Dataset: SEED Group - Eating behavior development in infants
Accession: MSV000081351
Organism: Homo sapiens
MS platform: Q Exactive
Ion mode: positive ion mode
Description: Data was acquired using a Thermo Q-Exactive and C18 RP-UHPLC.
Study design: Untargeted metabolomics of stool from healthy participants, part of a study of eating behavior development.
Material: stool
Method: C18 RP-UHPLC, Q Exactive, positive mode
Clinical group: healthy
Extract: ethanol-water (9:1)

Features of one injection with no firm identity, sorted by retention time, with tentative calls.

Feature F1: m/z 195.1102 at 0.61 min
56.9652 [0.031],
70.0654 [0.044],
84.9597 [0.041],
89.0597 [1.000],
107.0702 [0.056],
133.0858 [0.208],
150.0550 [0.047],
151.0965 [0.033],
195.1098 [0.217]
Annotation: Low-mass fragments fit 89.0597 C4H9O2+. Candidate ion formulas, none certain: C8H16N2NaO2+, score 0.09. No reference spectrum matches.

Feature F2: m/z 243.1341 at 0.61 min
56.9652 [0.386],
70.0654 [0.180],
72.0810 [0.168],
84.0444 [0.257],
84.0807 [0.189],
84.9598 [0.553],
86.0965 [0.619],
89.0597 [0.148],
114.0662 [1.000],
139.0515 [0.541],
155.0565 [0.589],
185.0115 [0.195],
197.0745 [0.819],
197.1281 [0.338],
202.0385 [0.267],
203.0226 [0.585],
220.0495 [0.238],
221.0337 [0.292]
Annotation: Tentative composition C11H19N2O4+. A better scan would help confirm this.

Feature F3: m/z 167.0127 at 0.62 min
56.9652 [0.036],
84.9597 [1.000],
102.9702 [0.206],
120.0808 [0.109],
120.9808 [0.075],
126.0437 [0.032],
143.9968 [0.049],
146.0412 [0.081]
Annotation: Likely calcium adduct ion: CaC5H7N2O2+. Estimated probability 0.86.

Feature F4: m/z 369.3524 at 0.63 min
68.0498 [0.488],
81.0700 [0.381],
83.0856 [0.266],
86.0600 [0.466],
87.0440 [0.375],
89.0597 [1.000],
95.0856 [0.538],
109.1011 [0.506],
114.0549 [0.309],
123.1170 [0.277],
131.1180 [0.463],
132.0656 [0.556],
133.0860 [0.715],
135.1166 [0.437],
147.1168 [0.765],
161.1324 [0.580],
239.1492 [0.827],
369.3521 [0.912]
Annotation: Low-mass fragments fit 161.1324 C12H17+, 147.1168 C11H15+, 135.1166 C10H15+, 132.0656 C5H10NO3+, 131.1180 C6H15N2O+, 123.1170 C9H15+, 114.0549 C5H8NO2+, 109.1011 C8H13+, 95.0856 C7H11+, 89.0597 C4H9O2+, 87.0440 C4H7O2+, 86.0600 C4H8NO+, 83.0856 C6H11+, 81.0700 C6H9+, 68.0498 C4H6N+. No formula scored well. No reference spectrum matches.

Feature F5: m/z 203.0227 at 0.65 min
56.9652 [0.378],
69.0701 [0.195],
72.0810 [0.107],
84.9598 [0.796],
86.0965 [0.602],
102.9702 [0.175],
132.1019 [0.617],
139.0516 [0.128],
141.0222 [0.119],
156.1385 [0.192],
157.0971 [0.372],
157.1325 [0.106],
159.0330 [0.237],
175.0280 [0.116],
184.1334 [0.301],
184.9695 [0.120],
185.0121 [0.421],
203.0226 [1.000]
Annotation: Likely calcium adduct ion: CaC6H11O5+. Estimated probability 0.56.

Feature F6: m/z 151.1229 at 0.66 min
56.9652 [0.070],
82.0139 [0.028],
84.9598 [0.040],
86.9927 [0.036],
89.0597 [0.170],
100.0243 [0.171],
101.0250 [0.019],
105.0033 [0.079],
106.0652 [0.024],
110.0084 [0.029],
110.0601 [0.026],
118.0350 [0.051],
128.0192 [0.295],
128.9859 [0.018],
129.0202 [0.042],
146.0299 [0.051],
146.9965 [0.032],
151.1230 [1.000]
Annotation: Tentative composition C9H15N2+. A better scan would help confirm this.

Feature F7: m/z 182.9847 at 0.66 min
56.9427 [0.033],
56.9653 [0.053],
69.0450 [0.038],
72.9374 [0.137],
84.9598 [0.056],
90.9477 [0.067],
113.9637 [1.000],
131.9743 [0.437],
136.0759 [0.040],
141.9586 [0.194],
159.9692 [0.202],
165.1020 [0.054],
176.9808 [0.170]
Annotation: Likely inorganic or metal-containing ion. Estimated probability 0.80.

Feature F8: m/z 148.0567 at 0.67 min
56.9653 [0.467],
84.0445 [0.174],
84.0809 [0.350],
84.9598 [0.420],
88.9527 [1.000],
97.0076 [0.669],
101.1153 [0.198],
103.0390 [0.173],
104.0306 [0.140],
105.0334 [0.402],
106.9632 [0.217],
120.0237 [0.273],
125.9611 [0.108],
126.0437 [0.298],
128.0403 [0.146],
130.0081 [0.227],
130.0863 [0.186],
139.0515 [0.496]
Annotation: No formula scored well. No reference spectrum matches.

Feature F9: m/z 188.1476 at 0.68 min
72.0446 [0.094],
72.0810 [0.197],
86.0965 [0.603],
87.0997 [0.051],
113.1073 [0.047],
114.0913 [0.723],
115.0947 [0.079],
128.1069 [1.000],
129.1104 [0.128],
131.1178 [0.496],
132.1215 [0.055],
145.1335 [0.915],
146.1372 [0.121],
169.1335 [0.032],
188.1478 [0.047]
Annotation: Likely formula C9H18N2O2 ([M+H]+, ion C9H19N2O2+). Class: Carboxylic acids and derivatives. What was isolated is the M+1 isotope of that ion. Estimated probability 0.90.

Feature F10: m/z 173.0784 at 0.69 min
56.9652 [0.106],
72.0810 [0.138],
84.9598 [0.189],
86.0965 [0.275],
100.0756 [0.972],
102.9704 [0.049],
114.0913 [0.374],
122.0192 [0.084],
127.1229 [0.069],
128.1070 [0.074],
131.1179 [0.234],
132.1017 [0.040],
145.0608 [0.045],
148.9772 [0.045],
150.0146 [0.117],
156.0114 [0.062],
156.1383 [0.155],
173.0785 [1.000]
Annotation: No formula scored well. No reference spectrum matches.

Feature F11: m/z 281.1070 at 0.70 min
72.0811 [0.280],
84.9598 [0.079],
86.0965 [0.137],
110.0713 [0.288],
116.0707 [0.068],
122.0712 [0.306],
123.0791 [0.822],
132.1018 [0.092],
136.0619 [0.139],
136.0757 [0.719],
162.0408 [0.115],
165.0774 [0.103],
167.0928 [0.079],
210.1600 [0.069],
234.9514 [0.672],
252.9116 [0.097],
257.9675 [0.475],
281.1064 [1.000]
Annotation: Likely Cc1ncc(Cn2c(C)c(CCO)sc2=O)c(N)n1 (C12H16N4O2S, [M+H]+). Estimated probability 0.71.
Peak formulas, by exact mass: 281.1064 C12H17N4O2S+ precursor | 167.0928 C7H11N4O+ | 165.0774 C7H9N4O+ | 136.0757 C8H10NO+ | 132.1018 C6H14NO2+ | 123.0791 C6H9N3+• | 122.0712 C6H8N3+ | 116.0707 C5H10NO2+ | 110.0713 C5H8N3+ | 86.0965 C5H12N+ | 72.0811 C4H10N+
Ranked candidates for C12H16N4O2S [M+H]+: Cc1ncc(Cn2c(C)c(CCO)sc2=O)c(N)n1 0.71 | other 0.29

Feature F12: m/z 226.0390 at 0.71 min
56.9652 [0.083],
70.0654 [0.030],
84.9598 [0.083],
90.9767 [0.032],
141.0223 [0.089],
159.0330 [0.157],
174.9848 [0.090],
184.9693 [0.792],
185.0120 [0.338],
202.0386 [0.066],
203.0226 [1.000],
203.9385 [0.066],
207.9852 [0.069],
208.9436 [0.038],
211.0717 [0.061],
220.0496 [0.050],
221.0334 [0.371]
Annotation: Likely metal adduct ion. Estimated probability 0.54.

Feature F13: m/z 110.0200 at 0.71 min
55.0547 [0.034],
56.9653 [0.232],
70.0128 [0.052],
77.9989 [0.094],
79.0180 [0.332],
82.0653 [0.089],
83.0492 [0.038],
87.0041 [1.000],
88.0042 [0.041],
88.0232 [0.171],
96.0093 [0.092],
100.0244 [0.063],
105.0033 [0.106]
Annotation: Likely magnesium adduct ion: MgC2H4N3O+. A better scan would help confirm this. Estimated probability 0.89.

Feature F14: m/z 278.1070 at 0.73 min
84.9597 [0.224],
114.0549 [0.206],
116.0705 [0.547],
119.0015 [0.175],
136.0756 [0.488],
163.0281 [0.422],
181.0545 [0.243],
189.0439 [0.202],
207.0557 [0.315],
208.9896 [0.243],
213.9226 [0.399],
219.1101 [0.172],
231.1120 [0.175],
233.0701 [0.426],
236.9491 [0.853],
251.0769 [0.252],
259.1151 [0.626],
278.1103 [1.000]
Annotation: Low-mass fragments fit 116.0705 C5H10NO2+, 114.0549 C5H8NO2+. No formula scored well. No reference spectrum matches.

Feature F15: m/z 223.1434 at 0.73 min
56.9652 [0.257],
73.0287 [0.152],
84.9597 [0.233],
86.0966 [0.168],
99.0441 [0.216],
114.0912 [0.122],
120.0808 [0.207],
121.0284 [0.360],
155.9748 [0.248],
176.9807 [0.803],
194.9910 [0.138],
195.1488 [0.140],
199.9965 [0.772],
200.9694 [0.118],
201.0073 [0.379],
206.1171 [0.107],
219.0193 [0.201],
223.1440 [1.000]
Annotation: Tentative composition C12H19N2O2+. A better scan would help confirm this. Much of the strong signal is not assigned to this ion.

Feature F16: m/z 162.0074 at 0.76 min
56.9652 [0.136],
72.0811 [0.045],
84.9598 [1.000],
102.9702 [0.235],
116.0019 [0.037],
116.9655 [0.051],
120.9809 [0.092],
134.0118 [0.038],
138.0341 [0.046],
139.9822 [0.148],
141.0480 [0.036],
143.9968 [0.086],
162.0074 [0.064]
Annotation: Likely metal adduct ion. Estimated probability 0.64.

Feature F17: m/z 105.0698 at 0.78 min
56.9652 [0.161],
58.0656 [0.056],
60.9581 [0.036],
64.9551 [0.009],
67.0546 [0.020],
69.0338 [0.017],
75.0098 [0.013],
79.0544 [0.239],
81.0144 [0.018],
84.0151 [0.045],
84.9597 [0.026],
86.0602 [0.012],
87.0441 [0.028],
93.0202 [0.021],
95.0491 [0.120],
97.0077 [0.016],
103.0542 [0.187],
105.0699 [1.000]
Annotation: Composition C8H9+; not identified further.

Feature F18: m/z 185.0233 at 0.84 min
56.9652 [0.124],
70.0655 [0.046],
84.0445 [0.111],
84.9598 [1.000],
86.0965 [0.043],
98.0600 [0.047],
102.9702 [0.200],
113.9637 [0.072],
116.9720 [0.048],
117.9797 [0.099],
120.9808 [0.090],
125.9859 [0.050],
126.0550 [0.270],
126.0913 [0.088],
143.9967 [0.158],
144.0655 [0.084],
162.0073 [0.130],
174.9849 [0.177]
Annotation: Likely calcium adduct ion: CaC5H9N2O3+. A better scan would help confirm this. Estimated probability 0.91.

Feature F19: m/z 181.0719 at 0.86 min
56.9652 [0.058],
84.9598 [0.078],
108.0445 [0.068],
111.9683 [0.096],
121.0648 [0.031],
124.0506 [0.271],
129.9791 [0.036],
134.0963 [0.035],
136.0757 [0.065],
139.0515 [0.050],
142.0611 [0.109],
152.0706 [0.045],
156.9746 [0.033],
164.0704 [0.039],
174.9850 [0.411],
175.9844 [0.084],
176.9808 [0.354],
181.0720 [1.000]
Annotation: Likely formula C7H8N4O2 ([M+H]+, ion C7H9N4O2+).

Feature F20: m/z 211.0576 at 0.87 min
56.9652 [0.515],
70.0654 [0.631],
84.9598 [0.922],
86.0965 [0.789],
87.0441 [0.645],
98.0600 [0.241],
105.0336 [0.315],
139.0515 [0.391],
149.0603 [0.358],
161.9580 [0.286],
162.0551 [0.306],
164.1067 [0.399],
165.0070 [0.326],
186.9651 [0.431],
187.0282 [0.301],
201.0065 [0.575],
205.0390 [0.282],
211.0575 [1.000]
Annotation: Low-mass fragments fit 87.0441 C4H7O2+. No formula scored well. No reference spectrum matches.

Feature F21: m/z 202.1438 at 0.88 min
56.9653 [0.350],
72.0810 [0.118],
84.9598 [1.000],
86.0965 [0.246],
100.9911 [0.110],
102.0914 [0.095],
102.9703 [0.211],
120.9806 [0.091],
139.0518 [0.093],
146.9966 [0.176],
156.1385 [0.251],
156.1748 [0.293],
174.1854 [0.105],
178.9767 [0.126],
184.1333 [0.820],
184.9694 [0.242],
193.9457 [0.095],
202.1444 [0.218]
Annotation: Likely formula C10H19NO3 ([M+H]+, ion C10H20NO3+). Much of the strong signal is not assigned to this ion.

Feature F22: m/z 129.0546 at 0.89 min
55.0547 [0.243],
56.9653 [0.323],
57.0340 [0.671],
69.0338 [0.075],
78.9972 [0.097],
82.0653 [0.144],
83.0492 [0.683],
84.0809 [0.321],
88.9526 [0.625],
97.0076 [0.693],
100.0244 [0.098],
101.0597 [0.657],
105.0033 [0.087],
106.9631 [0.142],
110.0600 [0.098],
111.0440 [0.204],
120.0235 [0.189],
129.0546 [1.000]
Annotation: Mass differences fit H2O to 111.0440, CO to 101.0597, CH2O2 to 83.0492, C2H2O3 to 55.0547. Low-mass fragments fit 111.0440 C6H7O2+, 101.0597 C5H9O2+, 83.0492 C5H7O+, 69.0338 C4H5O+, 57.0340 C3H5O+, 55.0547 C4H7+. No formula scored well. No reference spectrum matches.

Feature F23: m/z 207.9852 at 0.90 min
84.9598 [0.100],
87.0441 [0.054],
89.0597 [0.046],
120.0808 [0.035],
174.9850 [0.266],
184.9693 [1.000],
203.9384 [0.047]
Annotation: Likely inorganic or metal-containing ion. Estimated probability 0.80.

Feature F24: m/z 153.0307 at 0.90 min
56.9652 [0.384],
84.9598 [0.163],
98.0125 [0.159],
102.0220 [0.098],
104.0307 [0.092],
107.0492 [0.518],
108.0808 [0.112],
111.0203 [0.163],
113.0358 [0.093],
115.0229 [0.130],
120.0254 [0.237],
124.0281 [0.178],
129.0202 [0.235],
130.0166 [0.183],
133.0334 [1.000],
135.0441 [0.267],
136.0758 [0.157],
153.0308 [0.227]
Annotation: Mass differences fit C2H2O to 111.0203. No formula scored well. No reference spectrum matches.

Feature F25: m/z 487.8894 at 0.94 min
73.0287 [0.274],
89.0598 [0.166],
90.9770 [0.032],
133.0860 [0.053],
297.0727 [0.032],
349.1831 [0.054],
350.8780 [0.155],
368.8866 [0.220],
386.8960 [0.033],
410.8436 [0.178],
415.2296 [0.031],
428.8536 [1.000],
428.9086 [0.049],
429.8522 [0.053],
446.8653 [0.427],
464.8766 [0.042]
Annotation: Likely inorganic or metal-containing ion. Estimated probability 0.80.
